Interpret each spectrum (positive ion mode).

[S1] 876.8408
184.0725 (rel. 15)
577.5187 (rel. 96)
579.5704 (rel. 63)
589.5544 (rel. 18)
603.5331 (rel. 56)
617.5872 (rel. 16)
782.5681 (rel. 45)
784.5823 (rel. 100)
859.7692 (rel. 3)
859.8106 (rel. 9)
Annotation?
Ion formula probably C56H110NO5+. Class: Glycerolipids. Confidence 0.74. Eluted at 672 s.
Peak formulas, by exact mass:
m/z 859.8106 C56H107O5+ loss of NH3
m/z 617.5872 C41H77O3+
m/z 589.5544 C39H73O3+
m/z 579.5704 C38H75O3+
m/z 577.5187 C37H69O4+

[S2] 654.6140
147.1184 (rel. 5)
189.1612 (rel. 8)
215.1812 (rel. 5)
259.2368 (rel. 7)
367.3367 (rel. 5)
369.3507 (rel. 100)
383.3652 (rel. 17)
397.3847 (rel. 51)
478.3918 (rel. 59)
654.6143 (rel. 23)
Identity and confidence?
Likely the lipid CE 17:1 (C44H76O2, [M+NH4]+). This scan alone may not settle the call. Confidence 0.82. Eluted at 654 s.
Peak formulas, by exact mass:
m/z 654.6143 C44H80NO2+ (precursor)
m/z 397.3847 C29H49+
m/z 383.3652 C28H47+
m/z 369.3507 C27H45+
m/z 367.3367 C27H43+
m/z 215.1812 C16H23+

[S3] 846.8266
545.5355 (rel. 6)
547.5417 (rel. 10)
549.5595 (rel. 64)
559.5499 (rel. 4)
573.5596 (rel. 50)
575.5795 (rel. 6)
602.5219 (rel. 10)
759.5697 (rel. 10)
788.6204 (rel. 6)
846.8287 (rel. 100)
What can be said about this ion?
Ion formula probably C55H108NO4+. Confidence 0.54. Eluted at 682 s.
Chance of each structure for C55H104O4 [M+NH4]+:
CCCCCC=CCC=CCCCCCCCC(=O)OCCCCCCCCCCCCCCCCCCCCCCCCCCCCCCCCCCCCC(=O)O: 0.20
none of these: 0.80
Peak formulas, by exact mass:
m/z 846.8287 C55H108NO4+ (precursor)
m/z 575.5795 C39H75O2+
m/z 573.5596 C39H73O2+
m/z 559.5499 C38H71O2+
m/z 549.5595 C37H73O2+
m/z 547.5417 C37H71O2+

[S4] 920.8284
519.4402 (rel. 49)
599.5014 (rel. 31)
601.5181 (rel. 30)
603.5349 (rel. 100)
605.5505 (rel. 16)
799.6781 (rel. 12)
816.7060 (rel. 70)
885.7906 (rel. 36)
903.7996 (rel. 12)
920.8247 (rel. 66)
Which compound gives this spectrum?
Ion formula probably C57H110NO7+. Eluted at 584 s.
Peak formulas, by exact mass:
m/z 920.8247 C57H110NO7+ (precursor)
m/z 903.7996 C57H107O7+ loss of NH3
m/z 885.7906 C57H105O6+ loss of H2O + NH3
m/z 605.5505 C39H73O4+
m/z 603.5349 C39H71O4+
m/z 519.4402 C33H59O4+

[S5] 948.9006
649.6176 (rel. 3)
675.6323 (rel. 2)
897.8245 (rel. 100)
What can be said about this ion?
Ion formula probably C60H118NO6+. Some main peaks are unassigned, so the spectrum may be mixed. Eluted at 694 s.

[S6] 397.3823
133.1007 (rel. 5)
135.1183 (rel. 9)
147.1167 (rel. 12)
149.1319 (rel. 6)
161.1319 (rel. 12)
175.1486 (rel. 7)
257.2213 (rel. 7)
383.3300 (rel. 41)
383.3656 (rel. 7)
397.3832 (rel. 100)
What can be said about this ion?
Ion formula probably C29H49+. Confidence 0.57. Eluted at 679 s.
Peak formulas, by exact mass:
m/z 397.3832 C29H49+ (precursor)
m/z 383.3656 C28H47+ loss of CH2
m/z 175.1486 C13H19+
m/z 161.1319 C12H17+
m/z 149.1319 C11H17+
m/z 147.1167 C11H15+
m/z 135.1183 C10H15+
m/z 133.1007 C10H13+

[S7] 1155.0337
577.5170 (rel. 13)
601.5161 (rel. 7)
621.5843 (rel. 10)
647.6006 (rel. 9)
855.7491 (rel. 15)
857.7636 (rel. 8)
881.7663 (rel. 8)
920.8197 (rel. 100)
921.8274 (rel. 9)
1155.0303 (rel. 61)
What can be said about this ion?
Ion formula probably C73H136NO8+. Confidence 0.58. Eluted at 676 s.
Peak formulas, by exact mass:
m/z 1155.0303 C73H136NO8+ (precursor)
m/z 921.8274 C61H109O5+
m/z 857.7636 C55H101O6+
m/z 855.7491 C55H99O6+
m/z 647.6006 C42H79O4+

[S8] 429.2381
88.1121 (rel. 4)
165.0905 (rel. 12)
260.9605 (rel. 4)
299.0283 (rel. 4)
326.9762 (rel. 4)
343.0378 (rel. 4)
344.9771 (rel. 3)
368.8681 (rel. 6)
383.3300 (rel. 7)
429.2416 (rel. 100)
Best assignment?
Low-mass fragments fit 88.1121 C5H14N+. Eluted at 1063 s.

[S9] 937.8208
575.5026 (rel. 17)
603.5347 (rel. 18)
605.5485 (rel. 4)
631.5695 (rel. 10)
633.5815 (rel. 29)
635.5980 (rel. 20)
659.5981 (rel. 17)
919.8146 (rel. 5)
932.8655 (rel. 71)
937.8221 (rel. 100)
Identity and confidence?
Ion formula probably C59H110NaO6+. Confidence 0.81. Eluted at 670 s.
Peak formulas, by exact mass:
m/z 937.8221 C59H110NaO6+ (precursor)
m/z 919.8146 C59H108NaO5+ loss of H2O
m/z 631.5695 C41H75O4+

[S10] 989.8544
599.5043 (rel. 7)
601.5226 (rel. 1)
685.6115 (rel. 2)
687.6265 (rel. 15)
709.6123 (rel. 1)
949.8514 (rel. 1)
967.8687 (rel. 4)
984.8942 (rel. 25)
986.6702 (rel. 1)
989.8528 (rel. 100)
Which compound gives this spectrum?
Ion formula probably C63H114NaO6+. Eluted at 673 s.

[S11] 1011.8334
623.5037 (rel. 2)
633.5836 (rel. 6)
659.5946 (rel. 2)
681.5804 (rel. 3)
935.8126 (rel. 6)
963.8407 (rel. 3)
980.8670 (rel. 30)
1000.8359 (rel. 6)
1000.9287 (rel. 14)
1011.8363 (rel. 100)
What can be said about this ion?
The ion is C65H112NaO6+. This ion alone may not settle the call. Eluted at 658 s.

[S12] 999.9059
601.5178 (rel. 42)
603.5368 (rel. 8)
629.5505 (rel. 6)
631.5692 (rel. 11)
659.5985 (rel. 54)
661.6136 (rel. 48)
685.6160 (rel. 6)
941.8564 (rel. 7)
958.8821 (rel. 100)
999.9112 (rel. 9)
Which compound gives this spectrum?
Ion formula probably C63H119N2O6+. This ion alone may not settle the call. Confidence 0.84. Eluted at 671 s.
Peak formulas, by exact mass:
m/z 999.9112 C63H119N2O6+ (precursor)
m/z 958.8821 C61H116NO6+ loss of C2H3N
m/z 941.8564 C61H113O6+ loss of C2H6N2
m/z 685.6160 C45H81O4+
m/z 631.5692 C41H75O4+
m/z 603.5368 C39H71O4+

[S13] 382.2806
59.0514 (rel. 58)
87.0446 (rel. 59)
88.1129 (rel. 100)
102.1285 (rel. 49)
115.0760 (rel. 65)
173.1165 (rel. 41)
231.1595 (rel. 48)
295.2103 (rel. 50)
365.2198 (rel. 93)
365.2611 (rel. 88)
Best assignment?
Low-mass fragments fit 102.1285 C6H16N+, 88.1129 C5H14N+, 87.0446 C4H7O2+. Eluted at 848 s.

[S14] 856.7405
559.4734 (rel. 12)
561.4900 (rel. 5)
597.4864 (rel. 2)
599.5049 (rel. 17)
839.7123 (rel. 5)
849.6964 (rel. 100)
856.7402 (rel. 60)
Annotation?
The ion is C54H98NO6+. Some main peaks are unassigned, so the spectrum may be mixed. Eluted at 599 s.

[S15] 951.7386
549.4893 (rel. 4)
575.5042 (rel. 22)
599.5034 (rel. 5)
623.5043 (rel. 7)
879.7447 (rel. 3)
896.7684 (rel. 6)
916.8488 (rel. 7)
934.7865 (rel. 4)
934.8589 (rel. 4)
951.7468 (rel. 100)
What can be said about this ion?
Ion formula probably C61H100NaO6+. Eluted at 615 s.

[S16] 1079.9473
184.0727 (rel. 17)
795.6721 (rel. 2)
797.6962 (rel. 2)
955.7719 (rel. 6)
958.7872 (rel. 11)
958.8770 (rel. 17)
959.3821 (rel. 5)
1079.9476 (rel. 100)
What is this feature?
Ion formula probably C65H128N2O7P+. Eluted at 630 s.

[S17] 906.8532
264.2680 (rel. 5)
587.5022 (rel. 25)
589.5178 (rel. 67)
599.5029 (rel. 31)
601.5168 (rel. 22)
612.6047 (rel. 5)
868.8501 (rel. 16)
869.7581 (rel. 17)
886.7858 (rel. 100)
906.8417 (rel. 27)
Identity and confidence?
Ion formula probably C57H112NO6+. Some main peaks are unassigned, so the spectrum may be mixed. Eluted at 624 s.

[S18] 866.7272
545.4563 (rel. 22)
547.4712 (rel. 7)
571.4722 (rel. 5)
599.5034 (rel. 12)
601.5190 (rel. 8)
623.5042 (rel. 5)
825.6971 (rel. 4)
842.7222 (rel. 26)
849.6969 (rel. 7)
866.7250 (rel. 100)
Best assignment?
The ion is C55H96NO6+. Class: Glycerolipids. Confidence 0.99. Eluted at 588 s.
Peak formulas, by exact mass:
m/z 866.7250 C55H96NO6+ (precursor)
m/z 849.6969 C55H93O6+ loss of NH3
m/z 825.6971 C53H93O6+ loss of C2H3N
m/z 623.5042 C41H67O4+
m/z 601.5190 C39H69O4+
m/z 599.5034 C39H67O4+
m/z 571.4722 C37H63O4+
m/z 547.4712 C35H63O4+
m/z 545.4563 C35H61O4+

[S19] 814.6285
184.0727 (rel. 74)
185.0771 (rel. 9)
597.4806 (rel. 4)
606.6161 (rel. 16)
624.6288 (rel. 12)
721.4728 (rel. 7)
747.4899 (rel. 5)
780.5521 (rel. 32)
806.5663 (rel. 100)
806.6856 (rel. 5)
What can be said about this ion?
Ion formula probably C46H89NO8P+. Eluted at 521 s.

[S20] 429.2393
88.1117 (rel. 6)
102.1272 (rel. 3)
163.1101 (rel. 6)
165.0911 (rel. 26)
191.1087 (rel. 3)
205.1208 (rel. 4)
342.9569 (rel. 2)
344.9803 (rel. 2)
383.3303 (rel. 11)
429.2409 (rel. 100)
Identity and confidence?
Low-mass fragments fit 102.1272 C6H16N+, 88.1117 C5H14N+. Eluted at 1034 s.

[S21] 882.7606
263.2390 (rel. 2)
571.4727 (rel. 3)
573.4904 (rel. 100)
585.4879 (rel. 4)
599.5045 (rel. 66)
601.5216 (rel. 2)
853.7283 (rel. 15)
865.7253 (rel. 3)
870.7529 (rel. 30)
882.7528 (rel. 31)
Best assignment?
Ion formula probably C56H100NO6+. Confidence 0.90. Eluted at 601 s.
Peak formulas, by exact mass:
m/z 882.7528 C56H100NO6+ (precursor)
m/z 853.7283 C55H97O6+ loss of CH3N
m/z 599.5045 C39H67O4+
m/z 573.4904 C37H65O4+

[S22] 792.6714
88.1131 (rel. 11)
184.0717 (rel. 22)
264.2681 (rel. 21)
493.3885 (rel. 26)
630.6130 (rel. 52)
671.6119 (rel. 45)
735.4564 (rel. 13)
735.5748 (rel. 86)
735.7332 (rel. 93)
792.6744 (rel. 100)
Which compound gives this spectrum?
Ion formula probably C48H90NO7+. Eluted at 516 s.

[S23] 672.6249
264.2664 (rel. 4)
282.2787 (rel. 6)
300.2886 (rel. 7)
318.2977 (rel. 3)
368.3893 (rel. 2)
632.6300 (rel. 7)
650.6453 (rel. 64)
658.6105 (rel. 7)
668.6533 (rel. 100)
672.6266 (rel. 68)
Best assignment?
Likely inorganic or metal-containing ion. Confidence 0.80. Eluted at 523 s.

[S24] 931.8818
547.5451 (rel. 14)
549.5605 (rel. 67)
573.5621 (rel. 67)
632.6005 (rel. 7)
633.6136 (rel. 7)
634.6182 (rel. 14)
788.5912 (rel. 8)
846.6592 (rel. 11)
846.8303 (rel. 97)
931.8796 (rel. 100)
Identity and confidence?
Ion formula probably C59H115N2O5+. This ion alone may not settle the call. Confidence 0.77. Eluted at 683 s.
Peak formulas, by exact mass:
m/z 931.8796 C59H115N2O5+ (precursor)
m/z 846.8303 C55H108NO4+ loss of C4H7NO
m/z 634.6182 C41H80NO3+
m/z 633.6136 C42H81O3+
m/z 632.6005 C41H78NO3+
m/z 573.5621 C39H73O2+
m/z 549.5605 C37H73O2+
m/z 547.5451 C37H71O2+

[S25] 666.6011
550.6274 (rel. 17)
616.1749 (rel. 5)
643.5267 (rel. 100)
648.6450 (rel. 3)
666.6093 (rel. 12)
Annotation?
Ion formula probably C41H80NO5+. Some main peaks are unassigned, so the spectrum may be mixed. Eluted at 490 s.

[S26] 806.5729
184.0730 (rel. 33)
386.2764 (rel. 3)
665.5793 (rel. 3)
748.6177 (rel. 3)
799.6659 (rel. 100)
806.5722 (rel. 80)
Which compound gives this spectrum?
The ion is C46H81NO8P+. Eluted at 464 s.

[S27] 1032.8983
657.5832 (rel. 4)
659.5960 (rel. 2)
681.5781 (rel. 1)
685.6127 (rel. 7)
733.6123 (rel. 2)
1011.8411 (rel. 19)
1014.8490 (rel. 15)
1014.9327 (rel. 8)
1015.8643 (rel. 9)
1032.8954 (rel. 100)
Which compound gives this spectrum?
Ion formula probably C67H118NO6+. Eluted at 658 s.

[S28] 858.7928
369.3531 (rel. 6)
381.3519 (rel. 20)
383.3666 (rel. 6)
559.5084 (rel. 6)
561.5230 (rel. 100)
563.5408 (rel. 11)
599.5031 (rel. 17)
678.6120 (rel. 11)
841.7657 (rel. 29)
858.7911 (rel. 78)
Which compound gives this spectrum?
Ion formula probably C55H104NO5+. Eluted at 642 s.
Peak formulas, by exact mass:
m/z 858.7911 C55H104NO5+ (precursor)
m/z 841.7657 C55H101O5+ loss of NH3
m/z 563.5408 C37H71O3+
m/z 561.5230 C37H69O3+
m/z 559.5084 C37H67O3+
m/z 383.3666 C28H47+
m/z 381.3519 C28H45+
m/z 369.3531 C27H45+

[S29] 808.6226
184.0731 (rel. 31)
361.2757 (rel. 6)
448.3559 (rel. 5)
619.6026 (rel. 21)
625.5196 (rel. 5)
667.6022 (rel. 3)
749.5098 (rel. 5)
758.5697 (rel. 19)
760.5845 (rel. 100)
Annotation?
Ion formula probably C47H87NO7P+. Eluted at 505 s.

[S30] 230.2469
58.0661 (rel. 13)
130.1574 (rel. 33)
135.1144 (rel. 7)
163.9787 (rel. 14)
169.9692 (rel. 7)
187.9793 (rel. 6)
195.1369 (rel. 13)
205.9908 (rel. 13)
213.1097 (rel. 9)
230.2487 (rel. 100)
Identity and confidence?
Low-mass fragments fit 58.0661 C3H8N+. Eluted at 687 s.

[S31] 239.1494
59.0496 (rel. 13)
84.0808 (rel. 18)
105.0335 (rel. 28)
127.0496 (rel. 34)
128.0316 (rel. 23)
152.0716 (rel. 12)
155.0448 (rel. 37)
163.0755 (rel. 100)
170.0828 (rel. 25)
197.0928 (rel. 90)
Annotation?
Low-mass fragments fit 152.0716 C8H10NO2+, 84.0808 C5H10N+, 59.0496 C3H7O+. Commonly read as 84.0808 (lysine or pipecolate immonium), though other structures fit. Eluted at 1017 s.

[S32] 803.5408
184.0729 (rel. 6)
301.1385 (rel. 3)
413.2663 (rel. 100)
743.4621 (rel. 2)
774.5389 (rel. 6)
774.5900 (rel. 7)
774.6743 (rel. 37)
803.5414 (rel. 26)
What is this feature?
Ion formula probably C48H76NaO8+. Class: Benzene and substituted derivatives. Confidence 0.81. Eluted at 570 s.

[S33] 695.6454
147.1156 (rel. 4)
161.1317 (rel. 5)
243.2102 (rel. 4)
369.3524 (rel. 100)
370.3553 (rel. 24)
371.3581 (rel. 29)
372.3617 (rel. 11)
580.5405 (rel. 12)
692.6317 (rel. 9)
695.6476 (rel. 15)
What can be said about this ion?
Candidate ion formulas, none certain: C41H83N4O4+ (94% of fragment height). Eluted at 650 s.

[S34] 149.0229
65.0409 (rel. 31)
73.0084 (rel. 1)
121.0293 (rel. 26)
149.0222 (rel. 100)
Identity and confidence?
Ion formula probably C8H5O3+. Eluted at 684 s.

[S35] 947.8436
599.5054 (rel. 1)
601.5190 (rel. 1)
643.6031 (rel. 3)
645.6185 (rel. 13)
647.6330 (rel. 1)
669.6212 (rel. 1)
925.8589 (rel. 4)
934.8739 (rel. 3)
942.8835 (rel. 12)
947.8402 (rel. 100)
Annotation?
Ion formula probably C61H112NaO5+. This ion alone may not settle the call. Eluted at 684 s.

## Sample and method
Organism: Mus musculus
Study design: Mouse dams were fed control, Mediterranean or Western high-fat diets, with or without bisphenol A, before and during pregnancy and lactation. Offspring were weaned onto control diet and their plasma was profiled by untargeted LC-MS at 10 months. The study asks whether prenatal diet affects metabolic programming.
Time: 10 months
Material: plasma
Treatment: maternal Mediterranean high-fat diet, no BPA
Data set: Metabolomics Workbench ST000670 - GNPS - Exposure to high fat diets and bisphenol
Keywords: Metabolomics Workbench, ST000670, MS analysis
